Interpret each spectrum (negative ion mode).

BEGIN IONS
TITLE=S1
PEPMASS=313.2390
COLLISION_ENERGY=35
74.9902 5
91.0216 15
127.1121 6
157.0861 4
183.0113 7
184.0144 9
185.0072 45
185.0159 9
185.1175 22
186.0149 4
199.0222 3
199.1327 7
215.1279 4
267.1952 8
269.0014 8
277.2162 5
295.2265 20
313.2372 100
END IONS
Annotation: Peaks explained: 295.2265 C18H31O3-, 267.1952 C16H27O3-, 199.1327 C11H19O3-, 185.1175 C10H17O3-. Likely formula C18H34O4 ([M-H]-, ion C18H33O4-). Observed at 609 s.

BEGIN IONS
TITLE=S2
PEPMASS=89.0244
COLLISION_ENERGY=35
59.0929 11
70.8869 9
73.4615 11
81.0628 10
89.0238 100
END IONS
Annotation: The ion is C3H5O3-. A better scan would help confirm this. Observed at 613 s.

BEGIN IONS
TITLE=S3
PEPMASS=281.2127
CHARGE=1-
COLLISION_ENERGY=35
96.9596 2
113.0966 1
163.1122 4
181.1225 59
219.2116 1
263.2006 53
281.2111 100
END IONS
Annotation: Main product ions: 263.2006 C17H27O2-, 181.1225 C11H17O2-, 163.1122 C11H15O-. Probably FA 17:2;O, C17H30O3, as [M-H]-. Confidence 0.83. Observed at 613 s.

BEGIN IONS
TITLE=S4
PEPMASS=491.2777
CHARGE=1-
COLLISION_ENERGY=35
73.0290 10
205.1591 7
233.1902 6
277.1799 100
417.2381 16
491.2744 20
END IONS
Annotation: Formula candidates: C26H39N2O7- (100% of fragment height). The first would be C26H40N2O7 as [M-H]-. Observed at 606 s.

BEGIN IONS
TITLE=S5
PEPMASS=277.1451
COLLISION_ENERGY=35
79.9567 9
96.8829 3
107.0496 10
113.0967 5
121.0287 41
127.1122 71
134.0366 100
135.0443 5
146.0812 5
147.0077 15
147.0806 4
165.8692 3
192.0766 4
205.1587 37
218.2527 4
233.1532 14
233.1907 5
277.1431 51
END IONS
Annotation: Main product ions: 233.1532 C15H21O2-, 205.1587 C14H21O-, 127.1122 C8H15O-, 121.0287 C7H5O2-. Likely formula C16H22O4 ([M-H]-, ion C16H21O4-). Class: Benzene and substituted derivatives. Confidence 0.98. Observed at 612 s.
Candidates for C16H22O4 [M-H]-, with the chance of each: MEHP, CCCCC(CC)COC(=O)c1ccccc1C(=O)O: 0.30 | Octyl hydrogen phthalate, CCCCCCCCOC(=O)c1ccccc1C(=O)O: 0.11 | not listed: 0.59

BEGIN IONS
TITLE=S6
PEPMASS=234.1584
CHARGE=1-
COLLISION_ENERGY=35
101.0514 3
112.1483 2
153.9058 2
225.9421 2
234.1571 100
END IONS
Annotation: Ion formula probably C15H21O2-. The selected precursor is its M+1 isotope peak. Observed at 607 s.

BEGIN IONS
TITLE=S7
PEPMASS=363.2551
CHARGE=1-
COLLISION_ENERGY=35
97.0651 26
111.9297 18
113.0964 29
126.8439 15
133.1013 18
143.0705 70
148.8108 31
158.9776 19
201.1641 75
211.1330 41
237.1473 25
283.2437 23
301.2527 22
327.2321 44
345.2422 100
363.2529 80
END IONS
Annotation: Fragments: 345.2422 C22H33O3-, 327.2321 C22H31O2-, 201.1641 C15H21-, 143.0705 C7H11O3-. Probably FA 22:4;O2, C22H36O4, as [M-H]-. Confidence 0.76. Observed at 606 s.

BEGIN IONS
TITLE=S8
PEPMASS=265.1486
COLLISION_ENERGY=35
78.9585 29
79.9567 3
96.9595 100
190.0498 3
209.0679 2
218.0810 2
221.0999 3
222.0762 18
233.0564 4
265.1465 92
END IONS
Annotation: Likely formula C12H26O4S ([M-H]-, ion C12H25O4S-). Class: Organic sulfuric acids and derivatives. A better scan would help confirm this. Confidence 0.77. Observed at 607 s.
Candidates for C12H26O4S [M-H]-, with the chance of each: Dodecyl sulfate, CCCCCCCCCCCCOS(=O)(=O)O: 0.24 | dodecan-5-yl hydrogen sulfate, CCCCCCCC(CCCC)OS(=O)(=O)O: 0.05 | dodecan-6-yl hydrogen sulfate, CCCCCCC(CCCCC)OS(=O)(=O)O: 0.05 | 7-methylundecyl hydrogen sulfate, CCCCC(C)CCCCCCOS(=O)(=O)O: 0.04 | 2-methylundecyl hydrogen sulfate, CCCCCCCCCC(C)COS(=O)(=O)O: 0.03 | not listed: 0.59

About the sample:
Organism: Homo sapiens
Acquired on: Thermo Fusion Tribrid Orbitrap
Clinical group: ulcerative colitis
Material: colon biopsy
Treatment: after FMT-AID
Sample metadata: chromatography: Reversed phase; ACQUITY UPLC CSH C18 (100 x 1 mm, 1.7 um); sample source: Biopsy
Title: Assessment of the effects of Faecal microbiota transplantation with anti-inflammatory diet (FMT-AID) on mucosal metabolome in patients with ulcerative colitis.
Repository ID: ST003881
